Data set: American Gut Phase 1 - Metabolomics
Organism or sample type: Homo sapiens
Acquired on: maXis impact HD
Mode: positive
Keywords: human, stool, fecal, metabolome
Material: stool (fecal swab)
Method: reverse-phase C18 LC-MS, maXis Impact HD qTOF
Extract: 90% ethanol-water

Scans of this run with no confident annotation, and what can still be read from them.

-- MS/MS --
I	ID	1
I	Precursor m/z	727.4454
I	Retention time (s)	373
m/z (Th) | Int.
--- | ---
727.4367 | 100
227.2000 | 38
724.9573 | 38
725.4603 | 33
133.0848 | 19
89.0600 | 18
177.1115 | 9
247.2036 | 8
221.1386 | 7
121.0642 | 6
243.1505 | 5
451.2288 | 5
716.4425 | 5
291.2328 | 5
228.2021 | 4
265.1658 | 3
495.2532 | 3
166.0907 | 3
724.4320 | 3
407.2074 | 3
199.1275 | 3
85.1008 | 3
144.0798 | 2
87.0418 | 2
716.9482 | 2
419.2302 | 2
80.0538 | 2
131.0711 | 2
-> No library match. Formula: undetermined. Low-mass fragments fit 144.0798 C10H10N+, 89.0600 C4H9O2+, 85.1008 C6H13+. Often a marker: 89.0600 (polyethylene glycol unit); isomers are possible.

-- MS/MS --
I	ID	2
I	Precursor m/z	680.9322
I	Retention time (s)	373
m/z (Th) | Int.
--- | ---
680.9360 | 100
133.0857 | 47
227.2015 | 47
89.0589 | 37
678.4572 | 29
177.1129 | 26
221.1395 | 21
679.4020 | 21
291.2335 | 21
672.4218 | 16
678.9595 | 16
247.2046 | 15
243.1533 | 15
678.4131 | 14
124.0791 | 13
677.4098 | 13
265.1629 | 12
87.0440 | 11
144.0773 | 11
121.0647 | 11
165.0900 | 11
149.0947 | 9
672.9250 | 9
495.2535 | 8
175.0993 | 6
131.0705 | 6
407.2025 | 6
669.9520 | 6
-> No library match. Formula: undetermined. Low-mass fragments fit 131.0705 C6H11O3+, 89.0589 C4H9O2+, 87.0440 C4H7O2+. Often a marker: 89.0589 (polyethylene glycol unit); isomers are possible.

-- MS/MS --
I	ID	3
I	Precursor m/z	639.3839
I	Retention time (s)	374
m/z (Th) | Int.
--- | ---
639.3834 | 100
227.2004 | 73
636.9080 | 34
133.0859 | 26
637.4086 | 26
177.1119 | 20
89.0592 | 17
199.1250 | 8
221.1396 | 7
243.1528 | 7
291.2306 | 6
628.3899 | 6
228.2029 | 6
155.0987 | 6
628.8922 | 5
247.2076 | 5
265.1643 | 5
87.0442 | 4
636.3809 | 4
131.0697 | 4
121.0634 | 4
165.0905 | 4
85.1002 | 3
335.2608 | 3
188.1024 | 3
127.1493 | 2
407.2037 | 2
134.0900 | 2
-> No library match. Formula: undetermined. Low-mass fragments fit 133.0859 C6H13O3+, 89.0592 C4H9O2+, 87.0442 C4H7O2+. Often a marker: 133.0859 (polyethylene glycol unit), 89.0592 (polyethylene glycol unit); isomers are possible.

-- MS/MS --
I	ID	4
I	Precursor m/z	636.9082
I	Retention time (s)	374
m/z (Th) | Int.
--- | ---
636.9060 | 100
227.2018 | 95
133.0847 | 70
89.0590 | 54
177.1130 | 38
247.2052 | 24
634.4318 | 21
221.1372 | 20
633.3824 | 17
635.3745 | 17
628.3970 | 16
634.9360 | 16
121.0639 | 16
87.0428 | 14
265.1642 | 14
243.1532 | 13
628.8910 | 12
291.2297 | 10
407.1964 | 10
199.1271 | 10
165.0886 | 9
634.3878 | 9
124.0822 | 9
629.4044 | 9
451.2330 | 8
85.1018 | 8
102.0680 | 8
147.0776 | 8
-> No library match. Formula: undetermined. Low-mass fragments fit 89.0590 C4H9O2+, 85.1018 C6H13+. Often a marker: 89.0590 (polyethylene glycol unit); isomers are possible.

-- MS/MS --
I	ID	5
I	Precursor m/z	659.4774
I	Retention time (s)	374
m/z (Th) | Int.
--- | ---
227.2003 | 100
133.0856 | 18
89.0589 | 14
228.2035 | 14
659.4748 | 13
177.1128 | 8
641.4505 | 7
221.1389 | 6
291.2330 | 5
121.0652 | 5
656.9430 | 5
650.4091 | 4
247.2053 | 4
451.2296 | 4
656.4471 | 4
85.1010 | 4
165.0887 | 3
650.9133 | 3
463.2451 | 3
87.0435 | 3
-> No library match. Formula: undetermined. Low-mass fragments fit 121.0652 C8H9O+, 89.0589 C4H9O2+.

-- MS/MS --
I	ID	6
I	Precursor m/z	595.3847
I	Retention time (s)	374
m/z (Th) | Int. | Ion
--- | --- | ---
227.2005 | 100 | C14H27O2+
133.0858 | 21 | 
89.0591 | 20 | 
228.2048 | 12 | 
177.1133 | 12 | 
593.3840 | 11 | 
592.8787 | 11 | 
221.1378 | 7 | 
265.1639 | 6 | C12H25O6+
291.2308 | 6 | C19H31O2+
121.0645 | 5 | C8H9O+
584.8714 | 4 | 
165.0910 | 4 | C10H13O2+
247.2021 | 4 | C15H28NaO+
85.1004 | 4 | 
87.0438 | 3 | 
584.3792 | 3 | 
-> Ion formula probably C31H56NaO9+. This scan alone may not settle the call.
Chance of each structure for C31H56O9 [M+Na]+: 0.19 CCCCCCCCCc1ccc(OCCOCCOCCOCCOCCOCCOCCOCCO)cc1; 0.11 CCCCCCC(C)(C)c1ccc(OCCOCCOCCOCCOCCOCCOCCOCCO)cc1; 0.70 other

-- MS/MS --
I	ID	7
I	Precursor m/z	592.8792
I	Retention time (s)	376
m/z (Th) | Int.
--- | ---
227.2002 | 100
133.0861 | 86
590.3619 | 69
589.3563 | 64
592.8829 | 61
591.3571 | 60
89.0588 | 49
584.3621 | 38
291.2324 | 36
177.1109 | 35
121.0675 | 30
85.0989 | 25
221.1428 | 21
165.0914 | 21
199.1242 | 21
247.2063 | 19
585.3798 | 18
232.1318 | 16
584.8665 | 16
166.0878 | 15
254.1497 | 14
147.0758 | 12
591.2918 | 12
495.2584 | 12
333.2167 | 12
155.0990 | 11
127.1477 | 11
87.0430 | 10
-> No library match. Formula: undetermined. Low-mass fragments fit 147.0758 C5H11N2O3+, 133.0861 C6H13O3+, 127.1477 C9H19+, 89.0588 C4H9O2+, 87.0430 C4H7O2+. Often a marker: 133.0861 (polyethylene glycol unit), 89.0588 (polyethylene glycol unit); isomers are possible.

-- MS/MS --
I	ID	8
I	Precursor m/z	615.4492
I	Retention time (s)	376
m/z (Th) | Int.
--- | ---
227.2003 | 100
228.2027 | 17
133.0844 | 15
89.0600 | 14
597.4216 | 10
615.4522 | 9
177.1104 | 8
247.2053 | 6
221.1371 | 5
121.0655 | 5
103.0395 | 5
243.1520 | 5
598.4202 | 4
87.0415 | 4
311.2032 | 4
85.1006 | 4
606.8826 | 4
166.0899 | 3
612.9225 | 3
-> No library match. Formula: undetermined. Low-mass fragments fit 121.0655 C8H9O+, 89.0600 C4H9O2+.

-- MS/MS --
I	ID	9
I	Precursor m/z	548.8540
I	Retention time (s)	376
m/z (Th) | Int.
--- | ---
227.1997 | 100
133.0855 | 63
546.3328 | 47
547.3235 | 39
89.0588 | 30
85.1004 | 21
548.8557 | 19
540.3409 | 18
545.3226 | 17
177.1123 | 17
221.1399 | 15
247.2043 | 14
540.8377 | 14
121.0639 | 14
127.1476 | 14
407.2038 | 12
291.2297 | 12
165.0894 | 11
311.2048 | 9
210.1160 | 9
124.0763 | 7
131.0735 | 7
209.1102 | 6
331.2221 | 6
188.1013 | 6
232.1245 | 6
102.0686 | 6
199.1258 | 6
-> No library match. Formula: undetermined. Low-mass fragments fit 127.1476 C9H19+, 124.0763 C7H10NO+, 89.0588 C4H9O2+, 85.1004 C6H13+. Often a marker: 89.0588 (polyethylene glycol unit); isomers are possible.

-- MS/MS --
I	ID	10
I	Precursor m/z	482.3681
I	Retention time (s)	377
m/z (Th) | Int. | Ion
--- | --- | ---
227.2006 | 100 | C14H27O2+
228.2042 | 18 | 
465.3445 | 16 | 
482.3661 | 9 | precursor
133.0840 | 6 | 
89.0578 | 4 | 
121.0654 | 4 | C8H9O+
341.3065 | 4 | 
247.2049 | 3 | 
466.3459 | 3 | 
-> Ion formula probably C24H52NO8+. This spectrum alone may not be enough to confirm it.
Chance of each structure for C24H48O8 [M+NH4]+: 0.10 3,6,9,12,15,18-Hexaoxatriacontanoic acid, CCCCCCCCCCCCOCCOCCOCCOCCOCCOCC(=O)O; 0.05 CCCCCCCCCCCCOC(=O)COCCOCCOCCOCCOCCO (in silico); 0.85 other

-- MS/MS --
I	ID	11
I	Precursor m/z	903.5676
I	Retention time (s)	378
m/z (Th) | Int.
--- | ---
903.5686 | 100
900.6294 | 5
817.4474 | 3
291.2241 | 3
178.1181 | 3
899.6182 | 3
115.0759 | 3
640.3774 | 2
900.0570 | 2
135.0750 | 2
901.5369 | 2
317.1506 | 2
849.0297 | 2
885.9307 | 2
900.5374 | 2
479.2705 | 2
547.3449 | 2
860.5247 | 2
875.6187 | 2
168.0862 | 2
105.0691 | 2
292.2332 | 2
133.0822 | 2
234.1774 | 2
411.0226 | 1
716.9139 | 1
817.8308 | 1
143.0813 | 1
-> Ion formula probably C45H84NaO16+. This ion alone may not settle the call.

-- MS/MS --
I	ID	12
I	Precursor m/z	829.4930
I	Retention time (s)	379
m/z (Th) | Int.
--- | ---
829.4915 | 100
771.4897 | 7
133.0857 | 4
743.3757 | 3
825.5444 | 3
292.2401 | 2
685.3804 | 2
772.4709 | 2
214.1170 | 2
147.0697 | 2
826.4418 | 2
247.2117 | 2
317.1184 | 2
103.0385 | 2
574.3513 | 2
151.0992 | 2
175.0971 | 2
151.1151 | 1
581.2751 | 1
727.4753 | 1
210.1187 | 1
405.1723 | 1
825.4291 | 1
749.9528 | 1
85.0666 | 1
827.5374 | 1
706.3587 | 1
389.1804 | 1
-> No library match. Formula: undetermined. Low-mass fragments fit 103.0385 C4H7O3+.

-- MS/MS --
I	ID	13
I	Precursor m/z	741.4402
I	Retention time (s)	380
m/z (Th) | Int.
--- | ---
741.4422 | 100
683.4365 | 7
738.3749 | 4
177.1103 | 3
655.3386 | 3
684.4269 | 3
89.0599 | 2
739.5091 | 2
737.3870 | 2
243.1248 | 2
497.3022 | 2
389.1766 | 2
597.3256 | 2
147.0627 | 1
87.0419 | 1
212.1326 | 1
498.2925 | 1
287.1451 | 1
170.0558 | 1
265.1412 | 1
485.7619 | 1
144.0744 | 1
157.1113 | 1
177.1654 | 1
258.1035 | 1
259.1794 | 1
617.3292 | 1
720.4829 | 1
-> Ion formula probably C37H66NaO13+. This ion alone may not settle the call.

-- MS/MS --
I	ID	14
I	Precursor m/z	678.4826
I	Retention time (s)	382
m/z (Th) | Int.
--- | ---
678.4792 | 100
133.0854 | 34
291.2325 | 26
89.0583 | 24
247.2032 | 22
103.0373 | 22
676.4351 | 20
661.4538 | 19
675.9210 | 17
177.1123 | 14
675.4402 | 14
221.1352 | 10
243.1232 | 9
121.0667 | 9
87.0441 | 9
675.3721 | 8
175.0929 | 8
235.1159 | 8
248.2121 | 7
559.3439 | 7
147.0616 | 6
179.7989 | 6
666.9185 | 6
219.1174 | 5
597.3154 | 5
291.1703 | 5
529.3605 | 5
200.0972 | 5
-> Ion formula probably C35H68NO11+. This scan alone may not settle the call.

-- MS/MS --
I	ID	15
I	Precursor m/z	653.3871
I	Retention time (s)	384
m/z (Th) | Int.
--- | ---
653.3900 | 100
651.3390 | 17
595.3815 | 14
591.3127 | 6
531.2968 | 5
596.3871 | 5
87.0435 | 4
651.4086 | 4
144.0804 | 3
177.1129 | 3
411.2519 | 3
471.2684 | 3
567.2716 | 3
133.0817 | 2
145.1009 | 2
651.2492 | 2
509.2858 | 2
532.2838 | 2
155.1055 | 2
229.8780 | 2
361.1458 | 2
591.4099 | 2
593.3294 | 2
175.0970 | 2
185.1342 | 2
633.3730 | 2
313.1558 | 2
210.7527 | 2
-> Ion formula probably C33H58NaO11+. This ion alone may not settle the call.

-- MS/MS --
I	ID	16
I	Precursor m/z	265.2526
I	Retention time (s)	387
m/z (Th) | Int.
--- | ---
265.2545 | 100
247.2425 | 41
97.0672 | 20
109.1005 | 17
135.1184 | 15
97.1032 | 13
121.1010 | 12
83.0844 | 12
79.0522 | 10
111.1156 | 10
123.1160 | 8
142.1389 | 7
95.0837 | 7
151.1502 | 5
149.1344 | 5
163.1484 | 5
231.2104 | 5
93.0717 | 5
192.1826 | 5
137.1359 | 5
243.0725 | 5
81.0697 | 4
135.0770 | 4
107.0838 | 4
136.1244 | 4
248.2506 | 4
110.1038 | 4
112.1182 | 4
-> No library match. Formula: undetermined. Precursor loses H2O to 247.2425. Low-mass fragments fit 163.1484 C12H19+, 123.1160 C9H15+, 121.1010 C9H13+, 109.1005 C8H13+, 83.0844 C6H11+, 81.0697 C6H9+.

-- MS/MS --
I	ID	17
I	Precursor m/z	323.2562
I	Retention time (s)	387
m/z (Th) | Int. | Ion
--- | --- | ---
323.2557 | 100 | precursor
283.2621 | 21 | C18H35O2+ (loss of HNaO)
265.2531 | 15 | C18H33O+ (loss of H3NaO2)
149.1330 | 10 | C11H17+ (loss of C7H19NaO3)
247.2472 | 7 | 
111.1155 | 6 | 
123.1195 | 5 | 
139.1119 | 4 | C9H15O+ (loss of C9H21NaO2)
121.1003 | 4 | C9H13+
125.0966 | 4 | C8H13O+ (loss of C10H23NaO2)
321.2346 | 4 | 
199.1670 | 4 | 
107.0861 | 4 | C8H11+
97.1028 | 3 | 
95.0828 | 3 | 
284.2632 | 3 | 
135.1140 | 3 | 
285.9621 | 3 | 
281.9081 | 2 | 
185.1494 | 2 | 
283.3037 | 2 | 
189.1596 | 2 | 
284.0714 | 2 | 
183.1017 | 2 | 
223.2035 | 2 | C13H28NaO+ (loss of C5H8O2)
101.0577 | 2 | 
111.0818 | 2 | 
163.1504 | 2 | 
-> Ion formula probably C18H36NaO3+.

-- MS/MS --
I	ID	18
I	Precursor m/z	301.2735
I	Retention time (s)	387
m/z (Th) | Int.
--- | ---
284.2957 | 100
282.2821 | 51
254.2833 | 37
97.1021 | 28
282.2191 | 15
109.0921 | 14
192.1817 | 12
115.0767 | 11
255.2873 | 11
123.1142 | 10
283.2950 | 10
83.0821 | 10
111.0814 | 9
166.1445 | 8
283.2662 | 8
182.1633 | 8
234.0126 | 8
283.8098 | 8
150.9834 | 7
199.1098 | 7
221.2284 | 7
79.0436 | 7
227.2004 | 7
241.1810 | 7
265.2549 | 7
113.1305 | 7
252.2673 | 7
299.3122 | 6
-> Ion formula probably C18H37O3+. Some main peaks are unassigned, so the spectrum may be mixed.

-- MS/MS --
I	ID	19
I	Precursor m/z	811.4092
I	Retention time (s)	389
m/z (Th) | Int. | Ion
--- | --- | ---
811.4078 | 100 | precursor
809.4312 | 42 | 
751.3849 | 32 | C39H59O14+ (loss of C2H4O2)
691.3716 | 14 | C37H55O12+ (loss of C4H8O4)
631.3499 | 12 | 
571.3301 | 11 | C26H51O13+
451.2892 | 7 | C22H43O9+
752.3943 | 7 | C39H60O14+•
511.3169 | 7 | 
572.3218 | 7 | 
808.4335 | 5 | 
808.0017 | 5 | 
749.4064 | 4 | C40H61O13+ (loss of CH2O3)
632.3460 | 4 | 
788.4574 | 4 | 
612.8237 | 4 | 
228.1832 | 4 | 
145.1003 | 4 | C11H13+
309.2556 | 3 | C23H33+
157.1021 | 3 | 
281.1742 | 3 | C16H25O4+
515.3452 | 3 | 
569.3439 | 3 | C34H49O7+
807.5536 | 3 | 
273.2305 | 3 | 
692.3773 | 3 | 
807.4076 | 3 | 
185.1370 | 3 | 
-> Ion formula probably C41H63O16+. This scan alone may not settle the call.
Chance of each structure for C41H62O16 [M+H]+: 0.05 CCOCC1C2(C)CCC3C(C)(C(OC(C)=O)C(OC(C)=O)C4(C)C3(O)CC(C)C3OC34C(=O)OC)C2C(OC(C)=O)C(OC(C)=O)C1(COC)C(C)OC(C)=O; 0.05 CCOCC1(C(C)OC(C)=O)C(OC(C)=O)C(OC(C)=O)C2C(C)(CCC3C2(C)C(OC(C)=O)C(OC(C)=O)C2(C)C3(O)CC(C)C3OC32C(=O)OC)C1COC; 0.90 other
